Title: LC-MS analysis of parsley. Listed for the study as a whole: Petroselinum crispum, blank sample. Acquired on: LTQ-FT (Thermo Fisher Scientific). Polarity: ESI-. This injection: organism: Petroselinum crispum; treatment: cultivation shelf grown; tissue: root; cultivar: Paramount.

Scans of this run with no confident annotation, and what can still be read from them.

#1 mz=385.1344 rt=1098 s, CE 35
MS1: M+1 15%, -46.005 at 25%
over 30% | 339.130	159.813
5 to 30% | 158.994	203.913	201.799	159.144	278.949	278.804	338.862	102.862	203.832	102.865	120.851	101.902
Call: Ion formula probably C14H25O12-. Much of the strong signal is not assigned to this ion.

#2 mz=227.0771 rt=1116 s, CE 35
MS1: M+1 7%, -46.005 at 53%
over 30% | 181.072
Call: Ion formula probably C7H15O8-. A better scan would help confirm this.
Peak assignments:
  181.072 C6H13O6- (CH2O2 lost)

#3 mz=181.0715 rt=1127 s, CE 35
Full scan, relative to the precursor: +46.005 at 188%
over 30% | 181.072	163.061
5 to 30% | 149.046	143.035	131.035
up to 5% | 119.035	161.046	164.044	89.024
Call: Likely Mannitol, OCC(O)C(O)C(O)C(O)CO or a close isomer (C6H14O6, [M-H]-). Likely class: Organooxygen compounds.
Candidates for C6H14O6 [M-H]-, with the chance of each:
  Mannitol, OCC(O)C(O)C(O)C(O)CO: 89%
  other: 11%
Peak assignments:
  119.035 C4H7O4- (C2H6O2 lost)
  131.035 C5H7O4- (CH6O2 lost)
  149.046 C5H9O5- (CH4O lost)
  163.061 C6H11O5- (H2O lost)
  181.072 C6H13O6- precursor

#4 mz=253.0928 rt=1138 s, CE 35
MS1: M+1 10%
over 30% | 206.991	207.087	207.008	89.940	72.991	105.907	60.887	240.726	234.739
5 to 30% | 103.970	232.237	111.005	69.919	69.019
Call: Ion formula probably C9H17O8-. Much of the strong signal is not assigned to this ion.

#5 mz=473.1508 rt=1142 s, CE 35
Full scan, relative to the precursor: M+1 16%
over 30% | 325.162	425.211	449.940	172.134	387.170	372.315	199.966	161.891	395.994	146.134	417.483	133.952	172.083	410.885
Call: Ion formula probably C17H29O15-. A better scan would help confirm this. Much of the strong signal is not assigned to this ion.

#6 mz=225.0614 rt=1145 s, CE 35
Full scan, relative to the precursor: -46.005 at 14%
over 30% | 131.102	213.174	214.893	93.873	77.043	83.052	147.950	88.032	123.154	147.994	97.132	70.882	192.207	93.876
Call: Ion formula probably C7H13O8-. A better scan would help confirm this. Much of the strong signal is not assigned to this ion.

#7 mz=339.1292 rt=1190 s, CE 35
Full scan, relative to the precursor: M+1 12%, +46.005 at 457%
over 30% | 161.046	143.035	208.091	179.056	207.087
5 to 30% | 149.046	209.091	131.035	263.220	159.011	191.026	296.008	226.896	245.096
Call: Precursor loses C5H8O4 to 207.087.

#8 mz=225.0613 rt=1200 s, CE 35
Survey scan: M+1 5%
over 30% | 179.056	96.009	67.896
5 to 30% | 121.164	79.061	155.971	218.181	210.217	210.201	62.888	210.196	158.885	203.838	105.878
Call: Composition C7H13O8-; not identified further. Much of the strong signal is not assigned to this ion.

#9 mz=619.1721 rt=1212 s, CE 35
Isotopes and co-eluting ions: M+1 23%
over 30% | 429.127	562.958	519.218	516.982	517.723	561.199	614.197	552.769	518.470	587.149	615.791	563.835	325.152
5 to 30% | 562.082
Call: Ion formula probably C22H35O20-. Much of the strong signal is not assigned to this ion.

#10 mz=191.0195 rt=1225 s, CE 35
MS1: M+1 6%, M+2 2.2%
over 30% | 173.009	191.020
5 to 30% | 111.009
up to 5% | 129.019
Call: Tentatively Citric acid, O=C(O)CC(O)(CC(=O)O)C(=O)O or a related isomer (C6H8O7, [M-H]-).
Candidates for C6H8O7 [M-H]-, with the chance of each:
  Citric acid, O=C(O)CC(O)(CC(=O)O)C(=O)O: 30%
  2-(dioxiran-3-ylmethyl)-2-hydroxybutanedioic acid, O=C(O)CC(O)(CC1OO1)C(=O)O: 7%
  1-hydroxypropane-1,1,3-tricarboxylic acid, O=C(O)CCC(O)(C(=O)O)C(=O)O: 4%
  2-[(3R)-3,5,5-trihydroxy-2-oxooxolan-3-yl]acetic acid, O=C(O)CC1(O)CC(O)(O)OC1=O: 3%
  other: 56%
Peak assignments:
  111.009 C5H3O3- (CH4O4 lost)
  173.009 C6H5O6- (H2O lost)
  191.020 C6H7O7- precursor

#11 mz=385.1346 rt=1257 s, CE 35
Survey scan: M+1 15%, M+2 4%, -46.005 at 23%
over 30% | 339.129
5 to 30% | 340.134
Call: Ion formula probably C14H25O12-. Another ion of the same compound would help confirm this.
Peak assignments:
  339.129 C13H23O10- (CH2O2 lost)

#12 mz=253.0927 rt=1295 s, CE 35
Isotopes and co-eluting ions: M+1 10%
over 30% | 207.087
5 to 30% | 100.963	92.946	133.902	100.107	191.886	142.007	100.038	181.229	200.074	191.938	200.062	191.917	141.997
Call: Ion formula probably C9H17O8-.
Peak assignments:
  207.087 C8H15O6- (CH2O2 lost)

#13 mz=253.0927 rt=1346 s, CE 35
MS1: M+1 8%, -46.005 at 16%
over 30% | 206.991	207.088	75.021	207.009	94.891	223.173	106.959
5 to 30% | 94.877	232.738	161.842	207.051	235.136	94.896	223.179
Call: Ion formula probably C9H17O8-. Much of the strong signal is not assigned to this ion.

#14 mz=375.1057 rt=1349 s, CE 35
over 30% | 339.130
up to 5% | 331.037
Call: Candidate ion formulas, none certain: C18H20ClN4OS- 0.09. Precursor loses HCl to 339.130.

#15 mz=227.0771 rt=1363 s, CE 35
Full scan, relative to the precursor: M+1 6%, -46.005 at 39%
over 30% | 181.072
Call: Ion formula probably C7H15O8-. A better scan would help confirm this.
Peak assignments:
  181.072 C6H13O6- (CH2O2 lost)
